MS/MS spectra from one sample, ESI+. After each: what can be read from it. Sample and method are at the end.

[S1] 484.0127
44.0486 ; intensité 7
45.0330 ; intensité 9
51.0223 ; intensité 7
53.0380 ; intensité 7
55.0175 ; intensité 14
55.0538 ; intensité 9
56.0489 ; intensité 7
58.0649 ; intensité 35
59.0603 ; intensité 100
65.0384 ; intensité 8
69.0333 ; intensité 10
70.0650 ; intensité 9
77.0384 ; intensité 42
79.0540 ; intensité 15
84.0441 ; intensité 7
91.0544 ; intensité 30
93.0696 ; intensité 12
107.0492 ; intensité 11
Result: Low-mass fragments fit 107.0492 C7H7O+, 93.0696 C7H9+, 91.0544 C7H7+, 79.0540 C6H7+, 77.0384 C6H5+, 59.0603 C2H7N2+, 58.0649 C3H8N+, 55.0175 C3H3O+. Possible markers: 91.0544 (benzyl or tropylium). It comes off at 1.1 min.

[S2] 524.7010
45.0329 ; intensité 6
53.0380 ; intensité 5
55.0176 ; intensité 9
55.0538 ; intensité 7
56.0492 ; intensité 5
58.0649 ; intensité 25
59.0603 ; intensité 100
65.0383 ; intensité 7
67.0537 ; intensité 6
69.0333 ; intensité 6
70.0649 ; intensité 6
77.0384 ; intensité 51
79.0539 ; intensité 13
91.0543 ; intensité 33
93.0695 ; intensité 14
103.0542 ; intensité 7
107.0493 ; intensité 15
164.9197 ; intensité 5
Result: Low-mass fragments fit 107.0493 C7H7O+, 93.0695 C7H9+, 91.0543 C7H7+, 79.0539 C6H7+, 77.0384 C6H5+, 59.0603 C2H7N2+, 58.0649 C3H8N+, 55.0176 C3H3O+. Possible markers: 91.0543 (benzyl or tropylium). It comes off at 1.1 min.

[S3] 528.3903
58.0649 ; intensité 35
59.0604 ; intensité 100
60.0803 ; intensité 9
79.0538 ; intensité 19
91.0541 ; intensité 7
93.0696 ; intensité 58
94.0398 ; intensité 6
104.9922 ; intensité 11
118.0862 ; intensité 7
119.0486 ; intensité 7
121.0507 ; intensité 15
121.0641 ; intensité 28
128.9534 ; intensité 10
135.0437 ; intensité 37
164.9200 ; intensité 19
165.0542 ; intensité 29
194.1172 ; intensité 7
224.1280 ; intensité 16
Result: Low-mass fragments fit 118.0862 C5H12NO2+, 94.0398 C4H4N3+, 93.0696 C7H9+, 91.0541 C7H7+, 79.0538 C6H7+, 59.0604 C2H7N2+, 58.0649 C3H8N+. Candidate ion formulas, none certain: C30H50N5O3+ (score 0.10, explains 62%). It comes off at 1.1 min.

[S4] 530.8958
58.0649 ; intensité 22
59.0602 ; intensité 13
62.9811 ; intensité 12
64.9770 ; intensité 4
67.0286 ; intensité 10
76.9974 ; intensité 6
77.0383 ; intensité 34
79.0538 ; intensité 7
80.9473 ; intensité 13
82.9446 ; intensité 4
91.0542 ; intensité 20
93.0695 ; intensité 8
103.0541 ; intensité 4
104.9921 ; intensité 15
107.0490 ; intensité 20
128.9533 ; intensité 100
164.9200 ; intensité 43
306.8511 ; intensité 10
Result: Low-mass fragments fit 107.0490 C7H7O+, 93.0695 C7H9+, 91.0542 C7H7+, 79.0538 C6H7+, 77.0383 C6H5+, 59.0602 C2H7N2+, 58.0649 C3H8N+. Possible markers: 91.0542 (benzyl or tropylium). It comes off at 1.1 min.

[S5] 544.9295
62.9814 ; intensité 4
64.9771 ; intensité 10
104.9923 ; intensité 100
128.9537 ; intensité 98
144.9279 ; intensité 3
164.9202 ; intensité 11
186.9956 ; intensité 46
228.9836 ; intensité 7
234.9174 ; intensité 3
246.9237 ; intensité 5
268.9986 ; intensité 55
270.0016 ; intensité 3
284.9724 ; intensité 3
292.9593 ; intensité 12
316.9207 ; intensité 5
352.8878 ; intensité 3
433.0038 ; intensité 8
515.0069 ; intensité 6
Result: Likely inorganic or metal-containing ion. It comes off at 1.4 min.

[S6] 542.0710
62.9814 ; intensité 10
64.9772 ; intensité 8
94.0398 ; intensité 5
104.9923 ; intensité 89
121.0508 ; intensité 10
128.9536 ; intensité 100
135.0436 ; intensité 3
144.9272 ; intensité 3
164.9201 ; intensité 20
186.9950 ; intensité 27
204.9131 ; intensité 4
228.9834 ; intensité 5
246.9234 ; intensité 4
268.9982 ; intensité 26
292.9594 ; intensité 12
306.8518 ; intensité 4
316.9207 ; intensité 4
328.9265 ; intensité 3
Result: Likely inorganic or metal-containing ion. It comes off at 1.5 min.

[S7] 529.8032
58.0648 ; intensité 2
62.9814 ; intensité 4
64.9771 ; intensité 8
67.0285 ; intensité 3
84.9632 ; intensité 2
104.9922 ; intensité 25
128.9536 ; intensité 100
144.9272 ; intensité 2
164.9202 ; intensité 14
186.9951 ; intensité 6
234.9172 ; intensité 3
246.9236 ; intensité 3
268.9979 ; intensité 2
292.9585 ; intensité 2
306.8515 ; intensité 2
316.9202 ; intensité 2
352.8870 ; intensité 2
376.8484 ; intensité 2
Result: Likely inorganic or metal-containing ion. It comes off at 1.5 min.

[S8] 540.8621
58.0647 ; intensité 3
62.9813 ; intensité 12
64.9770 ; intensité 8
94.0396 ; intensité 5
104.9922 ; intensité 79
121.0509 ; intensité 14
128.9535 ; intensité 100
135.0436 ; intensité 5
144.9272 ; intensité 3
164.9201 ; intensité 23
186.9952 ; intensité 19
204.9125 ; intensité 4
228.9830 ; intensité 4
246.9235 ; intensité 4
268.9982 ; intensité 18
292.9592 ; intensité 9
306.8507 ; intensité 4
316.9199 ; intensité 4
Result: Likely inorganic or metal-containing ion. It comes off at 1.5 min.

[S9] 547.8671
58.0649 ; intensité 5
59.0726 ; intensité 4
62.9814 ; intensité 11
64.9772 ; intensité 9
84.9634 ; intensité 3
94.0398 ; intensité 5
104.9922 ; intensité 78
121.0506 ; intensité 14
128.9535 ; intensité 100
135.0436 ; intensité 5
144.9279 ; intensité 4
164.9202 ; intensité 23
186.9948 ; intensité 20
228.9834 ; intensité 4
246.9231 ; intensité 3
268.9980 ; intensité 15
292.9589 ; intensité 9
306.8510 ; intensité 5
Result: Likely inorganic or metal-containing ion. It comes off at 1.5 min.

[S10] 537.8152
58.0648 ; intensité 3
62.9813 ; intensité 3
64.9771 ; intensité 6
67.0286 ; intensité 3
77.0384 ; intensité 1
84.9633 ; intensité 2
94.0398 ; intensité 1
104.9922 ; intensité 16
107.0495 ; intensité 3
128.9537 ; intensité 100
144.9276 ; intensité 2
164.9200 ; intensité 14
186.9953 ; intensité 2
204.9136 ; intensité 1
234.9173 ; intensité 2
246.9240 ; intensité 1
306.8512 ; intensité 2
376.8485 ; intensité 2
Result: Likely inorganic or metal-containing ion. It comes off at 1.5 min.

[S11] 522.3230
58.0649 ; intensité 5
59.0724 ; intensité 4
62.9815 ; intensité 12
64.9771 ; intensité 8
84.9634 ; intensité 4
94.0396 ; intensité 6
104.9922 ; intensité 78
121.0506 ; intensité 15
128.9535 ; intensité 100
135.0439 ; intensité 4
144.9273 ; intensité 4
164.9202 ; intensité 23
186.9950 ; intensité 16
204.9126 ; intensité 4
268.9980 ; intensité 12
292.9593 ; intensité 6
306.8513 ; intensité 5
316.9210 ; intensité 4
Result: Low-mass fragments fit 94.0396 C4H4N3+. It comes off at 1.5 min.

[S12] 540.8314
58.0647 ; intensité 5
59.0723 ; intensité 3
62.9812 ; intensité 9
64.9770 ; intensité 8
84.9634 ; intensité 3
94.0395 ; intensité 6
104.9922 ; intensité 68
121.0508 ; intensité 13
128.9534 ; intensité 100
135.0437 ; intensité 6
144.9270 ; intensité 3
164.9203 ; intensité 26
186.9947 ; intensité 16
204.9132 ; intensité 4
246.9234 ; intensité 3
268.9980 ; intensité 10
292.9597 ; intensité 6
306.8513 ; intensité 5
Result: Likely inorganic or metal-containing ion. It comes off at 1.5 min.

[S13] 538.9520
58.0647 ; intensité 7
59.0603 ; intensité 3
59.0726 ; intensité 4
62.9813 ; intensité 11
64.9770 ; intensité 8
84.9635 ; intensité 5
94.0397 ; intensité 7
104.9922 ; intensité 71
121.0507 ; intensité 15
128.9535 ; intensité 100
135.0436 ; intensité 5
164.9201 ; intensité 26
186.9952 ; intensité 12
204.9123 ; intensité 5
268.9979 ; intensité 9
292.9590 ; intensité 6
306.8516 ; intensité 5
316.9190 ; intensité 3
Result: Likely inorganic or metal-containing ion. It comes off at 1.5 min.

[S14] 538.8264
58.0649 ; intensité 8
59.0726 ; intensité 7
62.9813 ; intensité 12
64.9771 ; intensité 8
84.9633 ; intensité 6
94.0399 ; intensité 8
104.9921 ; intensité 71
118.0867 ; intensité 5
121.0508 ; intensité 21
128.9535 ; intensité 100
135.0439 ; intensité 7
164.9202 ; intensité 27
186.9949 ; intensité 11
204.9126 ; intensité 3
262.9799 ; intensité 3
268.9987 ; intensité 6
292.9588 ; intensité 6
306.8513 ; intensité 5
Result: Low-mass fragments fit 118.0867 C5H12NO2+, 94.0399 C4H4N3+, 58.0649 C3H8N+. It comes off at 1.6 min.

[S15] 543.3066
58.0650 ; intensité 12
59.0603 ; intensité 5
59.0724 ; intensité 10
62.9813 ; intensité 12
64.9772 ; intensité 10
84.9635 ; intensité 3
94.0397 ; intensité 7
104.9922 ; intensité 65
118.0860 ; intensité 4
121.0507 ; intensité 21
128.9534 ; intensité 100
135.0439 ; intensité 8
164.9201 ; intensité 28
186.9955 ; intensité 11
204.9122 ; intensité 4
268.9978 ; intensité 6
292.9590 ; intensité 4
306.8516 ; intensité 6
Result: Low-mass fragments fit 94.0397 C4H4N3+, 58.0650 C3H8N+. It comes off at 1.6 min.

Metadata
Study organism: Water
Sample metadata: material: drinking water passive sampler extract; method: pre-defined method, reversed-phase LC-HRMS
